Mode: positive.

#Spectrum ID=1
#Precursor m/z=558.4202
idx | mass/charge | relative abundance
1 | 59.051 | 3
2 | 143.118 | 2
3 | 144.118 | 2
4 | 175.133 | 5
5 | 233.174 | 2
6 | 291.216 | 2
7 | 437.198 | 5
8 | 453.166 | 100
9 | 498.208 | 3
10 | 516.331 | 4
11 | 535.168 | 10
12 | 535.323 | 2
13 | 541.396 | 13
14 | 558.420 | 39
Tentative composition C27H60NO10+. A better scan would help confirm this. Some main peaks are unassigned, so the spectrum may be mixed. RT 0.6 min.

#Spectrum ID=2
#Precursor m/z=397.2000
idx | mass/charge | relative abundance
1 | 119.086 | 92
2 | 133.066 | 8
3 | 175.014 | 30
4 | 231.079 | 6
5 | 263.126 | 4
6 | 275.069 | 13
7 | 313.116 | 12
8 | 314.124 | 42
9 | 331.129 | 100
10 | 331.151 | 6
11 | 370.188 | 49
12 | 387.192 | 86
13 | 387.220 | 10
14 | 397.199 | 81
Composition C24H29O5+; not identified further. A better scan would help confirm this. Some main peaks are unassigned, so the spectrum may be mixed. RT 0.8 min.

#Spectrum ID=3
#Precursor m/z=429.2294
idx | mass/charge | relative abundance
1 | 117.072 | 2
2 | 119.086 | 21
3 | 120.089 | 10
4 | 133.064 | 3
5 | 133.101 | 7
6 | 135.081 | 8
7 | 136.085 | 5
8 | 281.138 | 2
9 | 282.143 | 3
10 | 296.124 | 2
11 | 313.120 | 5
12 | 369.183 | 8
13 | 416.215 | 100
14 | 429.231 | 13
Tentative composition C25H33O6+. A better scan would help confirm this. Some main peaks are unassigned, so the spectrum may be mixed. RT 0.8 min.

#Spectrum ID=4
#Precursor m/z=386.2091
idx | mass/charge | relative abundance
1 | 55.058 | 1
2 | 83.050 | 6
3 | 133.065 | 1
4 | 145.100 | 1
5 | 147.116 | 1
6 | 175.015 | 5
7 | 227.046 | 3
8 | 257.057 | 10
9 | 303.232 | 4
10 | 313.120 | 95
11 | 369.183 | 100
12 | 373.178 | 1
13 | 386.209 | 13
Tentative composition C19H33NO5P+. Estimated probability 0.57. RT 0.8 min.
Peak formulas, by exact mass: 83.050 C5H7O+ | 175.015 C6H8O4P+ | 257.057 C11H14O5P+ (C8H19N lost) | 313.120 C15H22O5P+ (C4H11N lost) | 369.183 C19H30O5P+ (NH3 lost) | 386.209 precursor

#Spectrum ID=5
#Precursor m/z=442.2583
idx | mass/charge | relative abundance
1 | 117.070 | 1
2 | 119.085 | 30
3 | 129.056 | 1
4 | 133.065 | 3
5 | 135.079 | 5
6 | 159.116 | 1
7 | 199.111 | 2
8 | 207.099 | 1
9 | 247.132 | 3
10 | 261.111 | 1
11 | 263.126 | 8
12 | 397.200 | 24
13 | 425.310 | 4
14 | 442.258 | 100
Tentative composition C26H36NO5+. Estimated probability 0.56. RT 0.9 min.
Peak formulas, by exact mass: 119.085 C9H11+ | 133.065 C9H9O+ | 135.079 C9H11O+ | 199.111 C14H15O+ | 247.132 C15H19O3+ (C11H17NO2 lost) | 263.126 C15H19O4+ (C11H17NO lost) | 397.200 C24H29O5+ (C2H7N lost) | 442.258 precursor

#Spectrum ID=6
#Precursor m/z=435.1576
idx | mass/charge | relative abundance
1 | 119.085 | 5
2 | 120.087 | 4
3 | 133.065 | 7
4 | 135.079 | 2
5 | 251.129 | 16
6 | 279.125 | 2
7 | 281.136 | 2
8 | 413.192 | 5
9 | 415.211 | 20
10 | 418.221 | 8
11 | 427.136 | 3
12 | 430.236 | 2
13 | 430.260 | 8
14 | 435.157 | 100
Tentative composition C24H28KO5+. This ion alone may not settle the call. RT 0.9 min.

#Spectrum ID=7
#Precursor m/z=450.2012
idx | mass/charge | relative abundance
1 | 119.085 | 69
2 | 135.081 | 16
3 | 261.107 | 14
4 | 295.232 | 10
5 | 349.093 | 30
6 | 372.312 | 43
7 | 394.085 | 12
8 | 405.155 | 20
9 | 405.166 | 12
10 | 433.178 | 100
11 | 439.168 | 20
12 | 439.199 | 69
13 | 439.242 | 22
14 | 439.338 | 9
Losses from the precursor: NH3 to 433.178. Fragments with one fitting formula: 119.085 C9H11+. RT 1.0 min.

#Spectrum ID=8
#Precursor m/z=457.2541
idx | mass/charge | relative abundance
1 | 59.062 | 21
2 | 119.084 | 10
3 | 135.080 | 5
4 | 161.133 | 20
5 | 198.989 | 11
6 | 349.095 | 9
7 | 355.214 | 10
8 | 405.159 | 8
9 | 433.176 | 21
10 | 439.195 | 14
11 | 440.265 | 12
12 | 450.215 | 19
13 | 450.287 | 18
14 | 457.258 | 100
Fragments with one fitting formula: 161.133 C12H17+. RT 1.0 min.

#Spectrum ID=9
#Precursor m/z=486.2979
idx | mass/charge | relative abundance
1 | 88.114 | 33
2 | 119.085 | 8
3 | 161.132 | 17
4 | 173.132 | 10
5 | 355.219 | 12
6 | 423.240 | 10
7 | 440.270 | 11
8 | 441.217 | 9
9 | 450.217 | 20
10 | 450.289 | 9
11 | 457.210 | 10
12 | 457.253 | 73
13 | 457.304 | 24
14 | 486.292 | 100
Fragments with one fitting formula: 119.085 C9H11+. RT 1.0 min.

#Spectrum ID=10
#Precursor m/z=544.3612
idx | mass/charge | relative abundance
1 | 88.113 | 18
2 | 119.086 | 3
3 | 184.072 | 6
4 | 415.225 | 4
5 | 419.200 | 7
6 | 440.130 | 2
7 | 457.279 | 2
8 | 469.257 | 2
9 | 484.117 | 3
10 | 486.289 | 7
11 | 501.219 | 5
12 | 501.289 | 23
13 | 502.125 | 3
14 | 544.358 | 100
Fragments with one fitting formula: 119.086 C9H11+, 88.113 C5H14N+. RT 1.0 min.

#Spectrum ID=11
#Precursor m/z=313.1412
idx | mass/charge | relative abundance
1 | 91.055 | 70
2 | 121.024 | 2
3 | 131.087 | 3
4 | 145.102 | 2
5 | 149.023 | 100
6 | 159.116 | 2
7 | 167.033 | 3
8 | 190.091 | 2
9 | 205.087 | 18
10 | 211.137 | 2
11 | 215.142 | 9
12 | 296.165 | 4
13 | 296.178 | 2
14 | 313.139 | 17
[M+H]+ of C19H20O4; probably Benzyl butyl phthalate, CCCCOC(=O)c1ccccc1C(=O)OCc1ccccc1 or a near isomer. Likely class: Benzene and substituted derivatives. Estimated probability 0.80. RT 1.0 min.
Chance of each structure for C19H20O4 [M+H]+: Benzyl butyl phthalate, CCCCOC(=O)c1ccccc1C(=O)OCc1ccccc1: 0.44 | something else: 0.56
Peak formulas, by exact mass: 91.055 C7H7+ | 149.023 C8H5O3+ (C11H16O lost) | 205.087 C12H13O3+ (C7H8O lost) | 215.142 C15H19O+ (C4H2O3 lost)

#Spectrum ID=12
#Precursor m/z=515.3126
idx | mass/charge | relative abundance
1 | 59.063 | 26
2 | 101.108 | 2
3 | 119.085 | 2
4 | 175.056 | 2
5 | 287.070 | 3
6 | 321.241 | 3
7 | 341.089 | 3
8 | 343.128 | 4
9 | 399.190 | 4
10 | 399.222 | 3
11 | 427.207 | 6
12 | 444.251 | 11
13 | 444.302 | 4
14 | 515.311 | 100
Fragments with one fitting formula: 101.108 C5H13N2+. RT 1.1 min.

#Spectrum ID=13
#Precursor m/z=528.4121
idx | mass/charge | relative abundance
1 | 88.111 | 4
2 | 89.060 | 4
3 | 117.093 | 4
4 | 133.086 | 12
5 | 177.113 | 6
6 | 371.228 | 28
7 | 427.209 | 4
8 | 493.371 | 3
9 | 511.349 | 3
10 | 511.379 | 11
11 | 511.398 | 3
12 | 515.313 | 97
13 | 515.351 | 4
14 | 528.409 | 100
Tentative composition C26H58NO9+. RT 1.1 min.

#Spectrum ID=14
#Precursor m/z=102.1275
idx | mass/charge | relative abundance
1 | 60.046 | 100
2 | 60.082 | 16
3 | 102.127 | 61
Tentative composition C6H16N+. Some main peaks are unassigned, so the spectrum may be mixed. RT 1.1 min.

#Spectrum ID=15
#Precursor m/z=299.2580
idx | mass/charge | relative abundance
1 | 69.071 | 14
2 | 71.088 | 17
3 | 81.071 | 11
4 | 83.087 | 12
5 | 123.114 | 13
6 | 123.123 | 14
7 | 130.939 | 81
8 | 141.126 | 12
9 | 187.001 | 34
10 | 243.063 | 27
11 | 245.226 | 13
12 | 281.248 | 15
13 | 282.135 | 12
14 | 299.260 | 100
Composition C18H35O3+; not identified further. RT 1.1 min.

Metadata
Sample origin: Mus musculus
Time: 10 months
Treatment: maternal Mediterranean diet plus BPA
Material: plasma
Project: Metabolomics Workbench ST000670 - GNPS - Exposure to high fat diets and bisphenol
